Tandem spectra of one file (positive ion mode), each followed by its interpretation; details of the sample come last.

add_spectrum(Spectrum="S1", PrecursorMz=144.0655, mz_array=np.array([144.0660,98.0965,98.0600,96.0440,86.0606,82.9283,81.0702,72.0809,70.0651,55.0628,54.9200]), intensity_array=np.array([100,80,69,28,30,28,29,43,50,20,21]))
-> Composition C6H10NO3+; not identified further. Elutes at 19.6 min. CE 53.
Peak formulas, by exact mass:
m/z 70.0651 C4H8N+
m/z 72.0809 C4H10N+
m/z 86.0606 C4H8NO+
m/z 96.0440 C5H6NO+
m/z 98.0600 C5H8NO+
m/z 144.0660 C6H10NO3+ (precursor)

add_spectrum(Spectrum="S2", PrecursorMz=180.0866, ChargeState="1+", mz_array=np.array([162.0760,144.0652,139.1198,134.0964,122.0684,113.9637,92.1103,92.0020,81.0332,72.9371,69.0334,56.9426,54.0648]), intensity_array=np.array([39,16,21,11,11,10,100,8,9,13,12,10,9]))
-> Composition C6H14NO5+; not identified further. Much of the strong signal is not assigned to this ion. Elutes at 17.4 min. CE 53.

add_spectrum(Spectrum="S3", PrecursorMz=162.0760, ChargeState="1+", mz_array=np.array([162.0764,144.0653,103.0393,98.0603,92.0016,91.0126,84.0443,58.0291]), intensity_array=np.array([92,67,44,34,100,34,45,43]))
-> C6H12NO4+; most likely C6H11NO4 as [M+H]+. No structure assigned. Elutes at 21.2 min. CE 53.
Peak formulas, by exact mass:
m/z 58.0291 C2H4NO+
m/z 84.0443 C4H6NO+
m/z 98.0603 C5H8NO+
m/z 103.0393 C4H7O3+
m/z 144.0653 C6H10NO3+
m/z 162.0764 C6H12NO4+ (precursor)

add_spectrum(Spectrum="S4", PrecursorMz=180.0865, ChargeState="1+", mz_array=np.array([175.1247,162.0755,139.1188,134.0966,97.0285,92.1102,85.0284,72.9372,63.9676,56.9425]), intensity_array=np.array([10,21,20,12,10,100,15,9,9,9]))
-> Composition C6H14NO5+; not identified further. Much of the strong signal is not assigned to this ion. Elutes at 19.6 min. CE 53.

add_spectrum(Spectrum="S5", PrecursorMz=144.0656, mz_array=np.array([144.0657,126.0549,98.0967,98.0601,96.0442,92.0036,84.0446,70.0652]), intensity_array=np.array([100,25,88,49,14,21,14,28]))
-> Composition C6H10NO3+; not identified further. Elutes at 17.3 min. CE 53.
Peak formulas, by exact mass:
m/z 70.0652 C4H8N+
m/z 84.0446 C4H6NO+
m/z 96.0442 C5H6NO+
m/z 98.0601 C5H8NO+
m/z 126.0549 C6H8NO2+
m/z 144.0657 C6H10NO3+ (precursor)

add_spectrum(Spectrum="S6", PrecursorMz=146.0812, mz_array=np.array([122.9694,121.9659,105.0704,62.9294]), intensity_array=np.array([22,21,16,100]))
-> Ion formula probably C6H12NO3+. This spectrum alone may not be enough to confirm it. Much of the strong signal is not assigned to this ion. The spectrum may be mixed. Elutes at 32.3 min. CE 53.

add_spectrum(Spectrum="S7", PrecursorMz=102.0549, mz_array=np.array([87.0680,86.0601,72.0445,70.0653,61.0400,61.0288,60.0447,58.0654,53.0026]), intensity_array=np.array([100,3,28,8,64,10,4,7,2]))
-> Composition C4H8NO2+; not identified further. May be an in-source fragment. Much of the strong signal is not assigned to this ion. The spectrum may be mixed. Elutes at 28.5 min. CE 53.

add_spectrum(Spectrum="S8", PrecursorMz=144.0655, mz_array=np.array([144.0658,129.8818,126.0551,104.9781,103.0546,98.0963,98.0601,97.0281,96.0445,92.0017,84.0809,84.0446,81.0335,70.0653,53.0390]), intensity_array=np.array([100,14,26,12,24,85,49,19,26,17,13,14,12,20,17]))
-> Composition C6H10NO3+; not identified further. Elutes at 16.8 min. CE 53.
Peak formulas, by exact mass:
m/z 53.0390 C4H5+
m/z 70.0653 C4H8N+
m/z 81.0335 C5H5O+
m/z 84.0446 C4H6NO+
m/z 96.0445 C5H6NO+
m/z 97.0281 C5H5O2+
m/z 98.0601 C5H8NO+
m/z 126.0551 C6H8NO2+
m/z 144.0658 C6H10NO3+ (precursor)

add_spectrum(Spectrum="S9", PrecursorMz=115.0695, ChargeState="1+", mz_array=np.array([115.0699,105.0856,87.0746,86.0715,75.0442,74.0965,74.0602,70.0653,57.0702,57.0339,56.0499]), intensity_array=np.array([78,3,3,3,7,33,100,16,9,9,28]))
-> Tentatively Creatinine, CN1CC(=O)NC1=N (C4H7N3O, [M+H]+). The selected precursor is its M+1 isotope peak. Elutes at 16.7 min. CE 53.

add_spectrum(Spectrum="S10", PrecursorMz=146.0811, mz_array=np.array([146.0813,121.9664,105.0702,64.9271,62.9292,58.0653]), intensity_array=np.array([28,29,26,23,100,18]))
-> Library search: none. No formula scored well. Fragments with one fitting formula: 58.0653 C3H8N+. Elutes at 30.5 min. CE 53.

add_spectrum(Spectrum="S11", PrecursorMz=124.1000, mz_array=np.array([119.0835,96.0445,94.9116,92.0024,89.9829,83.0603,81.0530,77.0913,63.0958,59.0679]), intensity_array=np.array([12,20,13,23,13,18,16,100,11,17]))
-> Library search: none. No formula scored well. Fragments with one fitting formula: 83.0603 C4H7N2+. The spectrum may be mixed. Elutes at 20.0 min. CE 53.

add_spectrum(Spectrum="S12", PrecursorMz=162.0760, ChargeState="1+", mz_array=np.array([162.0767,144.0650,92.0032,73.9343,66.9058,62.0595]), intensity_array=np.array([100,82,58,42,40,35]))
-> C6H12NO4+; most likely C6H11NO4 as [M+H]+. No structure assigned. Elutes at 23.6 min. CE 53.

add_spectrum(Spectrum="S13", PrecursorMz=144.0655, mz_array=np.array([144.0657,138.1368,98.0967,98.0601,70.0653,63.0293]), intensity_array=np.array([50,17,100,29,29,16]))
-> Ion formula probably C6H10NO3+. Elutes at 22.6 min. CE 53.

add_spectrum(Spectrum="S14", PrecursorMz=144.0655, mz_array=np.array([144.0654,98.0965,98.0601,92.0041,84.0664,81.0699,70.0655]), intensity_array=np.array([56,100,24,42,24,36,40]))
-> Ion formula probably C6H10NO3+. Elutes at 21.6 min. CE 53.

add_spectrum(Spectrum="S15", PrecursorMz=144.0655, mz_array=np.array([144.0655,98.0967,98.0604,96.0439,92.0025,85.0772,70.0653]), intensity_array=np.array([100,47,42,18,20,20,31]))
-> Composition C6H10NO3+; not identified further. Elutes at 18.8 min. CE 53.
Peak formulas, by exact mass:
m/z 70.0653 C4H8N+
m/z 96.0439 C5H6NO+
m/z 98.0604 C5H8NO+
m/z 144.0655 C6H10NO3+ (precursor)

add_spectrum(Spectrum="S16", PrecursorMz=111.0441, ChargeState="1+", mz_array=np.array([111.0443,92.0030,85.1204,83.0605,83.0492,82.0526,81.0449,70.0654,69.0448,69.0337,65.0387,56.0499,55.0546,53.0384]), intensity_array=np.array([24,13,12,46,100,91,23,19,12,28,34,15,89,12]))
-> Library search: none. No formula scored well. Mass differences fit CO to 83.0492, C2H2O to 69.0337, CH2O2 to 65.0387. Fragments with one fitting formula: 83.0492 C5H7O+, 81.0449 C4H5N2+, 69.0448 C3H5N2+, 69.0337 C4H5O+, 65.0387 C5H5+, 55.0546 C4H7+, 53.0384 C4H5+. Elutes at 15.9 min. CE 53.

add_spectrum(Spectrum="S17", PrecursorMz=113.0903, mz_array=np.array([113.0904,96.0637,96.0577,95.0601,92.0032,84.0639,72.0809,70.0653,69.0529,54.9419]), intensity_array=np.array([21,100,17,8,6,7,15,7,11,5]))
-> Composition C5H10N3+; not identified further. The selected precursor is its M+1 isotope peak. Elutes at 20.3 min. CE 53.

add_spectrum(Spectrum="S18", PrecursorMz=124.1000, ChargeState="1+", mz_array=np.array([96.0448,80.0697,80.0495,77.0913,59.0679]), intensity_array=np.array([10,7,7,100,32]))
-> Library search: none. No formula scored well. Fragments with one fitting formula: 80.0495 C5H6N+. Elutes at 18.3 min. CE 53.

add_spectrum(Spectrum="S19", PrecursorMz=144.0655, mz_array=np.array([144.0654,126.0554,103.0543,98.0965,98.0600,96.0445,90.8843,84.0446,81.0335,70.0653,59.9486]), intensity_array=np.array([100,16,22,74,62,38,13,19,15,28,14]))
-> Composition C6H10NO3+; not identified further. Elutes at 15.9 min. CE 53.
Peak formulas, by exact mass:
m/z 70.0653 C4H8N+
m/z 81.0335 C5H5O+
m/z 84.0446 C4H6NO+
m/z 96.0445 C5H6NO+
m/z 98.0600 C5H8NO+
m/z 126.0554 C6H8NO2+
m/z 144.0654 C6H10NO3+ (precursor)

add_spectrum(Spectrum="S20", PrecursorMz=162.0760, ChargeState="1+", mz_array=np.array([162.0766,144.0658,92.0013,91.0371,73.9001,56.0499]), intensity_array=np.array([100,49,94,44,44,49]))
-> Ion formula probably C6H12NO4+. Elutes at 24.7 min. CE 53.

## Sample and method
Sample origin: Mus musculus
MS platform: Thermo Q Exactive Orbitrap
Study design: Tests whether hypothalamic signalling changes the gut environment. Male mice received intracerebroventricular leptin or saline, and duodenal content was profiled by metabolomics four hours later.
This injection: time: 4 h after injection; material: duodenum intestinal content; treatment: vehicle (saline); chromatography: HILIC; Merck SeQuant ZIC-HILIC (150 x 2.1 mm, 5 µm); sample source: Intestinal content
Dataset: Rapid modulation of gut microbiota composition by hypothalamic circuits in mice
